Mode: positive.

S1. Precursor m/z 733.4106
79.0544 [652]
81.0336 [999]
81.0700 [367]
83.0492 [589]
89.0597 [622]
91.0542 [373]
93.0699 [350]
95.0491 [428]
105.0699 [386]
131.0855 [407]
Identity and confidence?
By mass alone: 131.0855 C10H11+, 105.0699 C8H9+, 93.0699 C7H9+, 91.0542 C7H7+, 89.0597 C4H9O2+, 81.0700 C6H9+, 81.0336 C5H5O+, 79.0544 C6H7+. Often a marker: 91.0542 (benzyl or tropylium), 89.0597 (polyethylene glycol unit); isomers are possible. Retention time: 4.4 min.

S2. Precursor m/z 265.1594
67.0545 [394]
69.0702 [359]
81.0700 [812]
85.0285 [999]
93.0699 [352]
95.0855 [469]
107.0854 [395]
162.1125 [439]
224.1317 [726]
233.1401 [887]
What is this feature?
By mass alone: 107.0854 C8H11+, 95.0855 C7H11+, 93.0699 C7H9+, 81.0700 C6H9+, 69.0702 C5H9+, 67.0545 C5H7+. Retention time: 4.4 min.

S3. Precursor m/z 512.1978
70.0654 [142] = C4H8N+
75.0444 [211] = C3H7O2+
126.0551 [186] = C6H8NO2+
138.0550 [999] = C7H8NO2+
144.0656 [151] = C6H10NO3+
168.0656 [382] = C8H10NO3+
186.0761 [298] = C8H12NO4+
204.0869 [849] = C8H14NO5+
366.1399 [61] = C14H24NO10+
393.2091 [102]
What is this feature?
Tentatively globo-H, CC(=O)NC1C(O)OC(CO)C(O)C1OC1OC(CO)C(O)C(O)C1OC1OC(C)C(O)C(O)C1O or a related isomer (C20H35NO15, [M+H-H2O]+). (p = 0.52). Retention time: 2.5 min.
Possible structures for C20H35NO15 [M+H-H2O]+ (probability): 16% globo-H, CC(=O)NC1C(O)OC(CO)C(O)C1OC1OC(CO)C(O)C(O)C1OC1OC(C)C(O)C(O)C1O; 8% Glycan Le-X Trisaccharide, CC(=O)NC1C(O)OC(CO)C(OC2OC(CO)C(O)C(O)C2O)C1OC1OC(C)C(O)C(O)C1O; 6% Glycan Le-A Trisaccharide, CC(=O)NC1C(O)OC(CO)C(OC2OC(C)C(O)C(O)C2O)C1OC1OC(CO)C(O)C(O)C1O; 70% something else

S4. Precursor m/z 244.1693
72.0810 [64] = C4H10N+
84.0809 [57] = C5H10N+
86.0965 [107] = C5H12N+
102.0914 [114] = C5H12NO+
105.0699 [55] = C8H9+
121.0648 [374] = C8H9O+
124.1121 [326] = C8H14N+
125.1073 [84]
198.1853 [110]
244.1696 [999] = precursor
Identity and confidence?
Ion C16H22NO+, likely [M+H]+ of C16H21NO; structure open. (p = 0.77). Retention time: 2.8 min.

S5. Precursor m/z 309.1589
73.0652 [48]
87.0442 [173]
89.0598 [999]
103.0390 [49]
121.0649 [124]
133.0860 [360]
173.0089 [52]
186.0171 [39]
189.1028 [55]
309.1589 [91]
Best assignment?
By mass alone: 89.0598 C4H9O2+, 87.0442 C4H7O2+. Often a marker: 89.0598 (polyethylene glycol unit); isomers are possible. Retention time: 2.7 min.

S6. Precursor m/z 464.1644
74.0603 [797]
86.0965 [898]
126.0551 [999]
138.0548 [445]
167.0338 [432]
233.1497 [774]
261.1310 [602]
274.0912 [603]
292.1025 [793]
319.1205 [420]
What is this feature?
Tentative formulas, best first: C25H26N3O4S+ (100% of fragment height). By mass alone: 126.0551 C6H8NO2+, 86.0965 C5H12N+, 74.0603 C3H8NO+. Often a marker: 86.0965 (leucine or isoleucine immonium); isomers are possible. Retention time: 0.7 min.

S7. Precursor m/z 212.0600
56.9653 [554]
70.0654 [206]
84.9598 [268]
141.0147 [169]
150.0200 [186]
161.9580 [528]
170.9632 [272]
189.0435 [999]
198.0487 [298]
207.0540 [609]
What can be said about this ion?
By mass alone: 70.0654 C4H8N+. Often a marker: 70.0654 (proline immonium); isomers are possible. Retention time: 1.7 min.

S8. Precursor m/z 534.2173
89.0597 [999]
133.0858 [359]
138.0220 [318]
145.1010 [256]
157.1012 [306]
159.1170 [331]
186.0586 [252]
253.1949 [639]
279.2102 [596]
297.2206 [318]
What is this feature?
By mass alone: 159.1170 C12H15+, 157.1012 C12H13+, 145.1010 C11H13+, 89.0597 C4H9O2+. Often a marker: 89.0597 (polyethylene glycol unit); isomers are possible. Retention time: 3.2 min.

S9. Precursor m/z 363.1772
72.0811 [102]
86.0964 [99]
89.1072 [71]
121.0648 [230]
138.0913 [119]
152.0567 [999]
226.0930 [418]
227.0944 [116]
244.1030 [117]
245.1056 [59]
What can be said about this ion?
Tentative formulas, best first: C16H23N6O4+ (91% of fragment height). By mass alone: 89.1072 C4H13N2+, 86.0964 C5H12N+, 72.0811 C4H10N+. Retention time: 0.4 min.

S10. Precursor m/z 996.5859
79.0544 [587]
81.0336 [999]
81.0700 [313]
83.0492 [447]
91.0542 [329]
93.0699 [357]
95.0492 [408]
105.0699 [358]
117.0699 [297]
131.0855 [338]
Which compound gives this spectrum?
By mass alone: 131.0855 C10H11+, 117.0699 C9H9+, 105.0699 C8H9+, 93.0699 C7H9+, 91.0542 C7H7+, 81.0700 C6H9+, 81.0336 C5H5O+, 79.0544 C6H7+. Often a marker: 91.0542 (benzyl or tropylium); isomers are possible. Retention time: 4.4 min.

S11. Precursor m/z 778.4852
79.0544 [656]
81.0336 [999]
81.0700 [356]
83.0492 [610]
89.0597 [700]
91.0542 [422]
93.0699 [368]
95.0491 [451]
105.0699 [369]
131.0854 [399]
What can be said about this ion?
By mass alone: 131.0854 C10H11+, 105.0699 C8H9+, 93.0699 C7H9+, 91.0542 C7H7+, 89.0597 C4H9O2+, 81.0700 C6H9+, 81.0336 C5H5O+, 79.0544 C6H7+. Often a marker: 91.0542 (benzyl or tropylium), 89.0597 (polyethylene glycol unit); isomers are possible. Retention time: 4.3 min.

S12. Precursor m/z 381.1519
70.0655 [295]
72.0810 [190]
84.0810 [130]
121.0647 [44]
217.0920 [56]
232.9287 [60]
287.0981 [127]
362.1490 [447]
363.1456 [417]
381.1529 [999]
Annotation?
By mass alone: 84.0810 C5H10N+, 72.0810 C4H10N+, 70.0655 C4H8N+. Often a marker: 84.0810 (lysine or pipecolate immonium), 70.0655 (proline immonium); isomers are possible. Retention time: 2.0 min.

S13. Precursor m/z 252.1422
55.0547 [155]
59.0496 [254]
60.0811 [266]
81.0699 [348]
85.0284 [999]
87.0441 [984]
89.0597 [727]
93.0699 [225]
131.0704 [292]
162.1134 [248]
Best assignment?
By mass alone: 93.0699 C7H9+, 89.0597 C4H9O2+, 87.0441 C4H7O2+, 81.0699 C6H9+, 60.0811 C3H10N+, 59.0496 C3H7O+, 55.0547 C4H7+. Often a marker: 89.0597 (polyethylene glycol unit); isomers are possible. Retention time: 3.3 min.

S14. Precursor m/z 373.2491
81.0700 [21] = C6H9+
89.0596 [42]
93.0699 [32] = C7H9+
95.0855 [20] = C7H11+
121.0647 [203] = C8H9O+
133.0858 [17]
221.1648 [36] = C13H21N2O+
253.1909 [245] = C14H25N2O2+
355.2642 [17]
373.2491 [999] = precursor
What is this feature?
Ion formula probably C22H33N2O3+. (p = 0.59). Retention time: 4.3 min.

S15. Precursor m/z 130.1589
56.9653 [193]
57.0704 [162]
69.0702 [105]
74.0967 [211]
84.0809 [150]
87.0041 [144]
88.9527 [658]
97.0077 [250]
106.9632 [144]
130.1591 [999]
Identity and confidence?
Composition C8H20N+; not identified further. Retention time: 1.7 min.

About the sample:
Organism or sample type: Homo sapiens
Instrument: Q Exactive
Study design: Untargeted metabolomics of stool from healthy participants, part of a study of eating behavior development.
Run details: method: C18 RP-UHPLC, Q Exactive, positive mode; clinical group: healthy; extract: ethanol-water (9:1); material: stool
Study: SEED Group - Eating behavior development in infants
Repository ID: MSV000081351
